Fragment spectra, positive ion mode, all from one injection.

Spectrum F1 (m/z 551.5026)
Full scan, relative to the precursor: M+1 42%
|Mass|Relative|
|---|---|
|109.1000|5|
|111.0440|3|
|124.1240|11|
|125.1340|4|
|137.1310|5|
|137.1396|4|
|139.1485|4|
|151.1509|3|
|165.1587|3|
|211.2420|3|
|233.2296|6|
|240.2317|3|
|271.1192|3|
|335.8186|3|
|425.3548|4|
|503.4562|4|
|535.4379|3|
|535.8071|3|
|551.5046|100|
Ion formula probably C35H67O4+. A better scan would help confirm this. Retention time: 4.0 min. CE 20.

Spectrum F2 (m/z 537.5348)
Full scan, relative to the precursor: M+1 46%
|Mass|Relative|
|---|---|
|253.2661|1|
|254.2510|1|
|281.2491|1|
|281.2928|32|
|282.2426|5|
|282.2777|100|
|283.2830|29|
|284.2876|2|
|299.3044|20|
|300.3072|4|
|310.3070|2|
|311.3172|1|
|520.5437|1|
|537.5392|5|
Ion C34H69N2O2+, likely [M+H]+ of C34H68N2O2; structure open. A better scan would help confirm this. Estimated probability 0.92. Retention time: 4.7 min. CE 20.
Chance of each structure for C34H68N2O2 [M+H]+: 44% N-[2-(hexadecanoylamino)ethyl]hexadecanamide, CCCCCCCCCCCCCCCC(=O)NCCNC(=O)CCCCCCCCCCCCCCC | 3% 2-hexyl-N-[2-(2-hexyldecanoylamino)ethyl]decanamide, CCCCCCCCC(CCCCCC)C(=O)NCCNC(=O)C(CCCCCC)CCCCCCCC | 53% not listed
Peak assignments: 537.5392 = C34H69N2O2+ (precursor) | 299.3044 = C18H39N2O+ | 282.2777 = C18H36NO+ | 282.2426 = C17H32NO2+

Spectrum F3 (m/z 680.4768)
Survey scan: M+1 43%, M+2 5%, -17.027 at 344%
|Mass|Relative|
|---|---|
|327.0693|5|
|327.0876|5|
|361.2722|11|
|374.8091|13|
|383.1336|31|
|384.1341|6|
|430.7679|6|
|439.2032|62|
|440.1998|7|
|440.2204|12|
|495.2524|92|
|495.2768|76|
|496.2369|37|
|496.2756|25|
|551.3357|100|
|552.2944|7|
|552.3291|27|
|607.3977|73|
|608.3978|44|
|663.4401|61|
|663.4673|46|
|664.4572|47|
The ion is C42H67NO4P+. Another ion of the same compound would help confirm this. Some main peaks are unassigned, so the spectrum may be mixed. Retention time: 5.1 min. CE 20.

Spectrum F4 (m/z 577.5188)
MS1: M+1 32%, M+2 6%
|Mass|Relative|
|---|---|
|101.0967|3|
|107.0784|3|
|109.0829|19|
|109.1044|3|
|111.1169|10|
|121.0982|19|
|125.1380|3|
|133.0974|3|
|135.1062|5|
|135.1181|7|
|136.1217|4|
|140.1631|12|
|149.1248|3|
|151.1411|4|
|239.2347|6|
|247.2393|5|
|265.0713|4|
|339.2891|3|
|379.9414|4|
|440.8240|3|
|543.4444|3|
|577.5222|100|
Ion formula probably C37H69O4+. Retention time: 3.9 min. CE 20.

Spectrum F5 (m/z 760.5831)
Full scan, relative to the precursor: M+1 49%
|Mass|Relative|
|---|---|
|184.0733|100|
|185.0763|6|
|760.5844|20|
Ion C42H83NO8P+, likely [M+H]+ of C42H82NO8P; structure open. Class: Glycerophospholipids. Estimated probability 0.88. Retention time: 4.5 min. CE 20.
Peak assignments: 760.5844 = C42H83NO8P+ (precursor) | 184.0733 = C5H15NO4P+

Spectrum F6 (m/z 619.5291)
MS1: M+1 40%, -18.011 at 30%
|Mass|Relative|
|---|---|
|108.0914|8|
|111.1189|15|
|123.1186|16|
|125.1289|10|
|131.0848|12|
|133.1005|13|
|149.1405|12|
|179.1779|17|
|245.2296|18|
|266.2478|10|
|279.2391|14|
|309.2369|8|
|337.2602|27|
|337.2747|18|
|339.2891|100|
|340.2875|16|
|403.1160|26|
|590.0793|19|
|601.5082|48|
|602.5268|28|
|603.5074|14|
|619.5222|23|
Ion formula probably C39H71O5+. Retention time: 4.5 min. CE 20.

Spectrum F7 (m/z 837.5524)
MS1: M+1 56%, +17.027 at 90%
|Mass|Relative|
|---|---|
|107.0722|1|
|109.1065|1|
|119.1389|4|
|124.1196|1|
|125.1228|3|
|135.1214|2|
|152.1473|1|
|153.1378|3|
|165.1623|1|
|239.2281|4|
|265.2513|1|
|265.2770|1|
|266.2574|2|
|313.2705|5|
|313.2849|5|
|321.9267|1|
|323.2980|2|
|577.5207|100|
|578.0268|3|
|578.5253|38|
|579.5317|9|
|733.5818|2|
Ion C43H82O13P+, likely [M+H]+ of C43H81O13P; structure open. Class: Glycerophospholipids. A better scan would help confirm this. Estimated probability 0.92. Retention time: 3.9 min. CE 20.
Peak assignments: 579.5317 = C37H71O4+ | 577.5207 = C37H69O4+

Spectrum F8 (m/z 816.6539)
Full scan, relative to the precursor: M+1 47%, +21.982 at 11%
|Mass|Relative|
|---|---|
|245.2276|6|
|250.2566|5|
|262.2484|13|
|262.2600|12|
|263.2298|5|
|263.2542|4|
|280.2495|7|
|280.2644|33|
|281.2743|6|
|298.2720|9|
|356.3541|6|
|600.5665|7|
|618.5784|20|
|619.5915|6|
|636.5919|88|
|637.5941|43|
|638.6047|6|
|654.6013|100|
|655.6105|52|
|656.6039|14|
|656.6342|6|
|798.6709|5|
A weak lead: HexCer 40:1;O4, C46H89NO10, [M+H]+. Estimated probability 0.65. Retention time: 4.8 min. CE 20.
Peak assignments: 656.6342 = C44H82NO2+ (C2H8O8 lost) | 654.6013 = C40H80NO5+ (C6H10O5 lost) | 638.6047 = C40H80NO4+ (C6H10O6 lost) | 636.5919 = C40H78NO4+ (C6H12O6 lost) | 618.5784 = C40H76NO3+ (C6H14O7 lost) | 356.3541 = C22H46NO2+ | 298.2720 = C18H36NO2+ | 280.2644 = C18H34NO+ | 245.2276 = C18H29+

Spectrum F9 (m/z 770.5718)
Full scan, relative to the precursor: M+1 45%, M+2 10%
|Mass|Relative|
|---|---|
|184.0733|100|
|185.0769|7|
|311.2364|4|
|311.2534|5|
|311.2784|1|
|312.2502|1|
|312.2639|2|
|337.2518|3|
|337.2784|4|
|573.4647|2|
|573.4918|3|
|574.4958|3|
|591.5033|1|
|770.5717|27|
Ion formula probably C43H81NO8P+. Estimated probability 0.71. Retention time: 4.1 min. CE 20.
Peak assignments: 770.5717 = C43H81NO8P+ (precursor) | 184.0733 = C5H15NO4P+

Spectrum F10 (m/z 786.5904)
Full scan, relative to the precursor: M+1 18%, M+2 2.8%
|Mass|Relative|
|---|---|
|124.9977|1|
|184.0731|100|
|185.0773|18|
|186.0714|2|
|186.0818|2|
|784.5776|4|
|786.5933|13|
Probably PC 36:3, C44H82NO8P, as [M+H]+. The selected precursor is its M+2 isotope peak. Estimated probability 0.76. Retention time: 4.3 min. CE 20.

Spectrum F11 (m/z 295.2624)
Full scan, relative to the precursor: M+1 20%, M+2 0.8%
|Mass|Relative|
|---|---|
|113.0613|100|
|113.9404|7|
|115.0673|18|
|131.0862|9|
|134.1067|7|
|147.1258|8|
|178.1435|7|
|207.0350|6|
Ion formula probably C19H35O2+. Another ion of the same compound would help confirm this. Some main peaks are unassigned, so the spectrum may be mixed. Retention time: 5.0 min. CE 20.

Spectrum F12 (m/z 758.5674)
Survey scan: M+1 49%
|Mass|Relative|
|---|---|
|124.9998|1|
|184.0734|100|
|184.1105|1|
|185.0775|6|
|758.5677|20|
A weak lead: PC 34:2, C42H80NO8P, [M+H]+. Estimated probability 0.54. Retention time: 4.2 min. CE 20.
Peak assignments: 758.5677 = C42H81NO8P+ (precursor) | 184.0734 = C5H15NO4P+

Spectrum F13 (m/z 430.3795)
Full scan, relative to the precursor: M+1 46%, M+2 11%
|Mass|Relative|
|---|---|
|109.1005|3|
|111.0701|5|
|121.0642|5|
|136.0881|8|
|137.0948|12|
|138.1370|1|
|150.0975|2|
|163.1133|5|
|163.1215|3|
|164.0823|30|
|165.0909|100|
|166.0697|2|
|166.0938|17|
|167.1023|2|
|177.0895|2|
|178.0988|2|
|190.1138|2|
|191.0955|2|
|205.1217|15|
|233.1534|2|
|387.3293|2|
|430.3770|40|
Tentative formulas, best first: C27H48N3O+ 0.31. Retention time: 4.4 min. CE 20.

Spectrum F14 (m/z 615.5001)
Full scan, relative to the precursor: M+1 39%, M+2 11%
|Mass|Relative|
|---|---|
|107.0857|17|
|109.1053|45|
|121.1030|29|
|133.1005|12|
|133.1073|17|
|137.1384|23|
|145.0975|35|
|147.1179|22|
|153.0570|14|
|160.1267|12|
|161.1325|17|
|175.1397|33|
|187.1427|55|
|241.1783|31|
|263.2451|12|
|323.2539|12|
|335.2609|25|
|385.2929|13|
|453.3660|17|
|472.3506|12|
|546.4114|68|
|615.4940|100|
The ion is C39H67O5+. A better scan would help confirm this. Some main peaks are unassigned, so the spectrum may be mixed. Retention time: 4.0 min. CE 20.

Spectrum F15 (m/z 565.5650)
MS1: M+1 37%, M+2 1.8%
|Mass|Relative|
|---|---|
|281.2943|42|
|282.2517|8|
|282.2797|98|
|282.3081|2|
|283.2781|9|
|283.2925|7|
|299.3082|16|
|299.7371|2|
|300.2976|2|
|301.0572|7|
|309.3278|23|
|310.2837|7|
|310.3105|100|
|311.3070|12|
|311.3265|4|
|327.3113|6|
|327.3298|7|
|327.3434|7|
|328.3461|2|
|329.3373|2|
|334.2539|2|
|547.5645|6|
[M+H]+ of C36H72N2O2; probably N-[2-(hexadecanoylamino)ethyl]octadecanamide, CCCCCCCCCCCCCCCCCC(=O)NCCNC(=O)CCCCCCCCCCCCCCC or a near isomer. Estimated probability 0.72. Retention time: 5.1 min. CE 20.
Chance of each structure for C36H72N2O2 [M+H]+: 72% N-[2-(hexadecanoylamino)ethyl]octadecanamide, CCCCCCCCCCCCCCCCCC(=O)NCCNC(=O)CCCCCCCCCCCCCCC | 28% not listed
Peak assignments: 311.3070 = C19H39N2O+ | 310.3105 = C20H40NO+ | 309.3278 = C20H41N2+ | 282.2797 = C18H36NO+ | 281.2943 = C18H37N2+

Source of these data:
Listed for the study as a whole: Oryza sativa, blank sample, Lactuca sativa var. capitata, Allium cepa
Acquired on: Waters Xevo G2 Q-Tof
Sample: organism: Persea americana; tissue: seed
Study: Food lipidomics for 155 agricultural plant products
